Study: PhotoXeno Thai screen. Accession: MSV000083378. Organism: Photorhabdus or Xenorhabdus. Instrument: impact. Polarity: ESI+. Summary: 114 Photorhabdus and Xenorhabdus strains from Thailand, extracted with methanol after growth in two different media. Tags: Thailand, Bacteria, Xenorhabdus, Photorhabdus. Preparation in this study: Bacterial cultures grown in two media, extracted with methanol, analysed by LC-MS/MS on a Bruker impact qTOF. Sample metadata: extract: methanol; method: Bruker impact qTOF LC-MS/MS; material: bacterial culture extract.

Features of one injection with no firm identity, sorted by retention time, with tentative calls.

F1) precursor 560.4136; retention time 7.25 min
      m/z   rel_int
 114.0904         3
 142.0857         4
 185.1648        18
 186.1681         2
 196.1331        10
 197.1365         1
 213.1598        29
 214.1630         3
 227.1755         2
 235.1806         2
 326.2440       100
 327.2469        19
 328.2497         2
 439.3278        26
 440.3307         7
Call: [M+H]+ of C31H53N5O4; a weak lead is CNC(C(=O)NC(C(=O)N(C)C(C(=O)N(C)C(C(=O)NCCc1ccccc1)C(C)C)C(C)C)C(C)C)C(C)C or something close to it. Likely class: Carboxylic acids and derivatives.
Annotated peaks: 213.1598 C11H21N2O2+; 196.1331 C11H18NO2+; 185.1648 C10H21N2O+; 142.0857 C7H12NO2+
Ranked candidates for C31H53N5O4 [M+H]+: CNC(C(=O)NC(C(=O)N(C)C(C(=O)N(C)C(C(=O)NCCc1ccccc1)C(C)C)C(C)C)C(C)C)C(C)C: 55%; CC(C)C(N)C(=O)N(C)C(C(=O)N(C)C(C(=O)N(C)C(C(=O)NCCc1ccccc1)C(C)C)C(C)C)C(C)C (in silico): 4%; something else: 41%

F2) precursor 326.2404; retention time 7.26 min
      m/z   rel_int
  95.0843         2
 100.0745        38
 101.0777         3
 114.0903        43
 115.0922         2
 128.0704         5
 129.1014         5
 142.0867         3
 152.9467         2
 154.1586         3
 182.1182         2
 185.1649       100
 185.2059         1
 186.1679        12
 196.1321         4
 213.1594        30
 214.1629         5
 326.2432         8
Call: Best ion formula, uncertain: C17H32N3O3+. Possibly formed in the source.
Annotated peaks: 326.2432 C17H32N3O3+ precursor; 213.1594 C11H21N2O2+; 185.1649 C10H21N2O+; 129.1014 C6H13N2O+; 128.0704 C6H10NO2+; 114.0903 C6H12NO+; 100.0745 C5H10NO+

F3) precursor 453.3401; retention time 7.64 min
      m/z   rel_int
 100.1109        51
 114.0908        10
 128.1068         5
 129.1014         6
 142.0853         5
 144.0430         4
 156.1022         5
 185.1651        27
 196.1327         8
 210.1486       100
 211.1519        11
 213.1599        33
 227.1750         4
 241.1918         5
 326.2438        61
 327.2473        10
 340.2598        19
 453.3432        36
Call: Best ion formula, uncertain: C24H45N4O4+.
Annotated peaks: 453.3432 C24H45N4O4+ precursor; 227.1750 C12H23N2O2+; 213.1599 C11H21N2O2+; 210.1486 C12H20NO2+; 196.1327 C11H18NO2+; 185.1651 C10H21N2O+; 156.1022 C8H14NO2+; 142.0853 C7H12NO2+; 129.1014 C6H13N2O+; 128.1068 C7H14NO+; 114.0908 C6H12NO+; 100.1109 C6H14N+

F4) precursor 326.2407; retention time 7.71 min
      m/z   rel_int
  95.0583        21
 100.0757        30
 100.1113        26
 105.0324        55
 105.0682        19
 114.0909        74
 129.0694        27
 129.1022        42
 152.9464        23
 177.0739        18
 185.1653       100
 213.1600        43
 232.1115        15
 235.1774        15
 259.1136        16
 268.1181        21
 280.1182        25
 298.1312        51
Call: Neutral losses: C3H9NO2 to 235.1774. Small ions: 100.1113 C6H14N+. Formula candidates: C17H32N3O3+ (62% of fragment height). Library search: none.

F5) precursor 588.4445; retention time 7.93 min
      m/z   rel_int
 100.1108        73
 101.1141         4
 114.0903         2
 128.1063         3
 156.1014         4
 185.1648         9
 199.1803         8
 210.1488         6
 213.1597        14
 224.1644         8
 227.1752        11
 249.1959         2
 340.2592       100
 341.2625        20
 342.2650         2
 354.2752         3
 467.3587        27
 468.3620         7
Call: [M+H]+ of C33H57N5O4; a weak lead is CNC(C(=O)N(C)C(C(=O)N(C)C(C(=O)N(C)C(CC(C)C)C(=O)NCCc1ccccc1)C(C)C)C(C)C)C(C)C or something close to it. Likely class: Carboxylic acids and derivatives.
Annotated peaks: 227.1752 C12H23N2O2+; 224.1644 C13H22NO2+; 213.1597 C11H21N2O2+; 210.1488 C12H20NO2+; 199.1803 C11H23N2O+; 185.1648 C10H21N2O+; 100.1108 C6H14N+

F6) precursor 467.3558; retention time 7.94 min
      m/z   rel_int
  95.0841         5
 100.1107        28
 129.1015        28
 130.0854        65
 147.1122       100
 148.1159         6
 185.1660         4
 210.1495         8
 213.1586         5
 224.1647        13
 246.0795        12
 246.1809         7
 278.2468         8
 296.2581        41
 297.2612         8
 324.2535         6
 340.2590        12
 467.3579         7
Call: Small ions: 100.1107 C6H14N+. Formula candidates: C25H47N4O4+ (89% of fragment height). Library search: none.

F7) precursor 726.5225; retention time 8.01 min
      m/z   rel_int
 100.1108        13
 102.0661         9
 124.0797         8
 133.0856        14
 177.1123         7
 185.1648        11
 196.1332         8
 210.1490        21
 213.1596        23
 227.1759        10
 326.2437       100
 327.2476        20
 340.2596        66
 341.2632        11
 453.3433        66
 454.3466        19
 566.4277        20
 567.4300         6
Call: C40H68N7O5+; most likely C40H67N7O5 as [M+H]+. No structure assigned.
Annotated peaks: 213.1596 C11H21N2O2+; 210.1490 C12H20NO2+; 196.1332 C11H18NO2+; 185.1648 C10H21N2O+; 102.0661 C3H8N3O+; 100.1108 C6H14N+

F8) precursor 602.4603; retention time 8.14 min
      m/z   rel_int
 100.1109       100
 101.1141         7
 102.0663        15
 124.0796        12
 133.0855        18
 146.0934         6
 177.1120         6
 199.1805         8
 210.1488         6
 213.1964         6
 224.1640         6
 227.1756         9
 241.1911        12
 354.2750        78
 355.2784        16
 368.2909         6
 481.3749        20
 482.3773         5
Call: C34H60N5O4+; most likely C34H59N5O4 as [M+H]+. No structure assigned. Likely class: Carboxylic acids and derivatives.
Annotated peaks: 224.1640 C13H22NO2+; 213.1964 C12H25N2O+; 210.1488 C12H20NO2+; 199.1805 C11H23N2O+; 102.0663 C3H8N3O+; 100.1109 C6H14N+
Ranked candidates for C34H59N5O4 [M+H]+: CC(C)CC(N)C(=O)NC(CC(C)C)C(=O)N(C)C(CC(C)C)C(=O)N(C)C(CC(C)C)C(=O)NCCc1ccccc1: 15%; something else: 85%

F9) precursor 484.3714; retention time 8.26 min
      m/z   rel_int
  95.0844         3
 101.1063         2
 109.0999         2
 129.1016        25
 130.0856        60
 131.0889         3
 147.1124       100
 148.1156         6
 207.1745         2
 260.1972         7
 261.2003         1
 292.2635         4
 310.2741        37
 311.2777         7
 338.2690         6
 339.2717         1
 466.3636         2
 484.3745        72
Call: C26H50N3O5+; most likely C26H49N3O5 as [M+H]+. No structure assigned.
Annotated peaks: 484.3745 C26H50N3O5+ precursor; 338.2690 C20H36NO3+; 310.2741 C19H36NO2+; 292.2635 C19H34NO+; 147.1124 C6H15N2O2+; 130.0856 C6H12NO2+; 129.1016 C6H13N2O+

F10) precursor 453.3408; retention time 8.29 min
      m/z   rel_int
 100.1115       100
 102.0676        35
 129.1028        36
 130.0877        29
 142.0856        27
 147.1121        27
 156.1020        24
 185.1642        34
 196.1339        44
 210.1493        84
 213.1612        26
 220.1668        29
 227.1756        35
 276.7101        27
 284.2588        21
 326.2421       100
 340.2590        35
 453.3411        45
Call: Small ions: 100.1115 C6H14N+. Formula candidates: C24H45N4O4+ (91% of fragment height). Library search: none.

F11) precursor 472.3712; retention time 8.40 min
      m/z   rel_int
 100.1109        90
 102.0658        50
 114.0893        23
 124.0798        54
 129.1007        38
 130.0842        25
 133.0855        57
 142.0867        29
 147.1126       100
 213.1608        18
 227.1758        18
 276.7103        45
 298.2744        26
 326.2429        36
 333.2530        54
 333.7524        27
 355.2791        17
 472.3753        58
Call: C25H50N3O5+; most likely C25H49N3O5 as [M+H]+. No structure assigned. Likely class: Polypeptides. This scan alone may not settle the call.
Annotated peaks: 472.3753 C25H50N3O5+ precursor; 355.2791 C21H39O4+; 298.2744 C18H36NO2+; 147.1126 C6H15N2O2+; 142.0867 C7H12NO2+; 130.0842 C6H12NO2+; 129.1007 C6H13N2O+; 114.0893 C6H12NO+; 102.0658 C3H8N3O+; 100.1109 C6H14N+

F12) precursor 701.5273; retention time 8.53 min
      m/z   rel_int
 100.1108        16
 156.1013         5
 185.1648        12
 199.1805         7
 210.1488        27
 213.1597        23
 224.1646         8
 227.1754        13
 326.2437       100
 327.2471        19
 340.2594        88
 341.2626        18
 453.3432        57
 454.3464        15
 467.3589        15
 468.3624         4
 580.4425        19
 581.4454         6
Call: [M+H]+ of C39H68N6O5; probably Rhabdopeptide 700.5, CNC(C(=O)N(C)C(CC(C)C)C(=O)N(C)C(C(=O)N(C)C(C(=O)N(C)C(C(=O)NCCc1ccccc1)C(C)C)C(C)C)C(C)C)C(C)C or a near isomer. Likely class: Carboxylic acids and derivatives.
Annotated peaks: 224.1646 C13H22NO2+; 213.1597 C11H21N2O2+; 210.1488 C12H20NO2+; 199.1805 C11H23N2O+; 185.1648 C10H21N2O+; 156.1013 C8H14NO2+; 100.1108 C6H14N+

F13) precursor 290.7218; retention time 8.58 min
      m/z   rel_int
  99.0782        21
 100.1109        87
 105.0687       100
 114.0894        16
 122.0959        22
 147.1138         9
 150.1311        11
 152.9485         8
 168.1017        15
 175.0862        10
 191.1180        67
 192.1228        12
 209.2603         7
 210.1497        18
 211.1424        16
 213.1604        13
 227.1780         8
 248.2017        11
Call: Formula: undetermined. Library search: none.

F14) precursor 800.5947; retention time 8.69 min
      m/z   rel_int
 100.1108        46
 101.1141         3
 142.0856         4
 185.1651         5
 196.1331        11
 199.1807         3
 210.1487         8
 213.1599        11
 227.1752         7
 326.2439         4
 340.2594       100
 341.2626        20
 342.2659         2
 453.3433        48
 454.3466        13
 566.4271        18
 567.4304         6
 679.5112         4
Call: C44H78N7O6+; most likely C44H77N7O6 as [M+H]+. No structure assigned.
Annotated peaks: 227.1752 C12H23N2O2+; 213.1599 C11H21N2O2+; 210.1487 C12H20NO2+; 196.1331 C11H18NO2+; 185.1651 C10H21N2O+; 142.0856 C7H12NO2+; 100.1108 C6H14N+
Ranked candidates for C44H77N7O6 [M+H]+: Rhabdopeptide 5, CNC(CC(C)C)C(=O)N(C)C(C(=O)NC(C(=O)N(C)C(C(=O)N(C)C(C(=O)N(C)C(C(=O)NCCc1ccccc1)C(C)C)C(C)C)C(C)C)C(C)C)C(C)C: 15%; CNC(CC(C)C)C(=O)NC(C(=O)N(C)C(C(=O)N(C)C(C(=O)N(C)C(C(=O)N(C)C(C(=O)NCCc1ccccc1)C(C)C)C(C)C)C(C)C)C(C)C)C(C)C: 5%; CC(C)C(NC(=O)C(C(C)C)N(C)C)C(=O)N(C)C(C(=O)N(C)C(C(=O)N(C)C(C(=O)N(C)C(C(=O)NCCc1ccccc1)C(C)C)C(C)C)C(C)C)C(C)C (in silico): 5%; something else: 75%

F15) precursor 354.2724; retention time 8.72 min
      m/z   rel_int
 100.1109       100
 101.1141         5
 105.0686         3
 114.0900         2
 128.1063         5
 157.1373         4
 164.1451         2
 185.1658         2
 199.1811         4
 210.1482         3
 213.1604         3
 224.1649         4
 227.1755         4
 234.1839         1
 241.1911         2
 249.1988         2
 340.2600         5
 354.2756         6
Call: Small ions: 100.1109 C6H14N+. Formula candidates: C19H36N3O3+ (81% of fragment height). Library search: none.

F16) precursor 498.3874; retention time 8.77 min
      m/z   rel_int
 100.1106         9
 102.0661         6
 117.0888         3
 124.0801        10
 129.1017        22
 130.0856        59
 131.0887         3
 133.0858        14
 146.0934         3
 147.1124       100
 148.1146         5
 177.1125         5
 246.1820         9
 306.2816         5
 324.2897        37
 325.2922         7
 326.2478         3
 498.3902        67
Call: C27H52N3O5+; most likely C27H51N3O5 as [M+H]+. No structure assigned.
Annotated peaks: 498.3902 C27H52N3O5+ precursor; 324.2897 C20H38NO2+; 147.1124 C6H15N2O2+; 130.0856 C6H12NO2+; 129.1017 C6H13N2O+; 102.0661 C3H8N3O+; 100.1106 C6H14N+

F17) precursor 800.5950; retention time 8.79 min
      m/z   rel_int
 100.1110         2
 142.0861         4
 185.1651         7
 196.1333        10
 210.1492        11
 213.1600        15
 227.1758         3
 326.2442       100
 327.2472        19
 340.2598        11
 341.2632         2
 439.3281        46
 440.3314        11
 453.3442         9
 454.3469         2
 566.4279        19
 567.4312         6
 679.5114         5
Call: C44H78N7O6+; most likely C44H77N7O6 as [M+H]+. No structure assigned. Likely class: Carboxylic acids and derivatives.
Annotated peaks: 213.1600 C11H21N2O2+; 210.1492 C12H20NO2+; 196.1333 C11H18NO2+; 185.1651 C10H21N2O+
Ranked candidates for C44H77N7O6 [M+H]+: CNC(C(=O)NC(C(=O)N(C)C(C(=O)N(C)C(C(=O)N(C)C(C(=O)N(C)C(CC(C)C)C(=O)NCCc1ccccc1)C(C)C)C(C)C)C(C)C)C(C)C)C(C)C (in silico): 12%; Rhabdopeptide 5, CNC(CC(C)C)C(=O)N(C)C(C(=O)NC(C(=O)N(C)C(C(=O)N(C)C(C(=O)N(C)C(C(=O)NCCc1ccccc1)C(C)C)C(C)C)C(C)C)C(C)C)C(C)C: 6%; something else: 82%

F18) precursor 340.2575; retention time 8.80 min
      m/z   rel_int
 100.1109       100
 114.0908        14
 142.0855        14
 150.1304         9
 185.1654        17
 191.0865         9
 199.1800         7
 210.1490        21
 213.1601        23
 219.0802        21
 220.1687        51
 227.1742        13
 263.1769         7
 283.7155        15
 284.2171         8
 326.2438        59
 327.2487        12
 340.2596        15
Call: Small ions: 100.1109 C6H14N+. Formula candidates: C18H34N3O3+ (79% of fragment height). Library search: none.

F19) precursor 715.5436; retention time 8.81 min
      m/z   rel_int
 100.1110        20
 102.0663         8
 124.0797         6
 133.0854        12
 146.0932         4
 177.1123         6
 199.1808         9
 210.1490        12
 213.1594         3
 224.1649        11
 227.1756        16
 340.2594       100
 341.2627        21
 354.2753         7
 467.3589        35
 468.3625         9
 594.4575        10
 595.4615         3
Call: Best ion formula, uncertain: C40H71N6O5+.
Annotated peaks: 224.1649 C13H22NO2+; 210.1490 C12H20NO2+; 199.1808 C11H23N2O+; 102.0663 C3H8N3O+; 100.1110 C6H14N+

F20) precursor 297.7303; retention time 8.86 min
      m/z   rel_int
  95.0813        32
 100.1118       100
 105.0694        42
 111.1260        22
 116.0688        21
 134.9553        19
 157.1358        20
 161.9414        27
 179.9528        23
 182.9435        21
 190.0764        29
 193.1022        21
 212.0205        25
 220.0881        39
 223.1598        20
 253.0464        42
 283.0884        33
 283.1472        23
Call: Formula: undetermined. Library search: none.

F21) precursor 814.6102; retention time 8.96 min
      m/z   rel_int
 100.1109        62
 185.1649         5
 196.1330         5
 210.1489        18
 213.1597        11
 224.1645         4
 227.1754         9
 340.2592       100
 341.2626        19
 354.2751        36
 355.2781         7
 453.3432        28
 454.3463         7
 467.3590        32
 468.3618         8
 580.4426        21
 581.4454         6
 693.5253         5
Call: Best ion formula, uncertain: C45H80N7O6+.
Annotated peaks: 227.1754 C12H23N2O2+; 224.1645 C13H22NO2+; 213.1597 C11H21N2O2+; 210.1489 C12H20NO2+; 196.1330 C11H18NO2+; 185.1649 C10H21N2O+; 100.1109 C6H14N+

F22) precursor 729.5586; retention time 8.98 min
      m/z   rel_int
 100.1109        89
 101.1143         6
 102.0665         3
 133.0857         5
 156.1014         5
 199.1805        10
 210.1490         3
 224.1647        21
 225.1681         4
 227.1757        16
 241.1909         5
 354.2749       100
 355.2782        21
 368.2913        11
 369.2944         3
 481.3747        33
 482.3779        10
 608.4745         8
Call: C41H73N6O5+; most likely C41H72N6O5 as [M+H]+. No structure assigned.
Annotated peaks: 224.1647 C13H22NO2+; 199.1805 C11H23N2O+; 156.1014 C8H14NO2+; 100.1109 C6H14N+
Ranked candidates for C41H72N6O5 [M+H]+: CNC(CC(C)C)C(=O)N(C)C(CC(C)C)C(=O)NC(C(=O)N(C)C(CC(C)C)C(=O)N(C)C(CC(C)C)C(=O)NCCc1ccccc1)C(C)C: 6%; CNC(CC(C)C)C(=O)NC(C(=O)N(C)C(CC(C)C)C(=O)N(C)C(CC(C)C)C(=O)N(C)C(CC(C)C)C(=O)NCCc1ccccc1)C(C)C (in silico): 6%; something else: 88%

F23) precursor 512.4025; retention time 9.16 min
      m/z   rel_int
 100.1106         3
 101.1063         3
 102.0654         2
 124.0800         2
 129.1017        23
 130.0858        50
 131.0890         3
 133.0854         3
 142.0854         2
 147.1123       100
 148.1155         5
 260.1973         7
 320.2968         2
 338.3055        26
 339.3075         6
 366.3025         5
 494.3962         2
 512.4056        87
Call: C28H54N3O5+; most likely C28H53N3O5 as [M+H]+. No structure assigned.
Annotated peaks: 512.4056 C28H54N3O5+ precursor; 338.3055 C21H40NO2+; 147.1123 C6H15N2O2+; 130.0858 C6H12NO2+; 129.1017 C6H13N2O+

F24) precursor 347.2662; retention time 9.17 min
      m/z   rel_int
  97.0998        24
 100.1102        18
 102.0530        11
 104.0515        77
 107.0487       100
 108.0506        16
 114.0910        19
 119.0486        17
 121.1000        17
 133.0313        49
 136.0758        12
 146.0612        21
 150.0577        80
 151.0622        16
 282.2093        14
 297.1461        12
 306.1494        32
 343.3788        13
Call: Small ions: 102.0530 C4H8NO2+, 100.1102 C6H14N+, 97.0998 C7H13+. Formula: undetermined. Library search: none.

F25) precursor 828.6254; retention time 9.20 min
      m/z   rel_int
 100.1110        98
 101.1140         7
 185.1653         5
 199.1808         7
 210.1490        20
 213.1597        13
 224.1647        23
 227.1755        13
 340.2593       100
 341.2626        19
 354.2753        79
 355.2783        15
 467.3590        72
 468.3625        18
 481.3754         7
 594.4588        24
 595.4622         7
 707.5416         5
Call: Best ion formula, uncertain: C46H82N7O6+.
Annotated peaks: 224.1647 C13H22NO2+; 213.1597 C11H21N2O2+; 210.1490 C12H20NO2+; 199.1808 C11H23N2O+; 185.1653 C10H21N2O+; 100.1110 C6H14N+
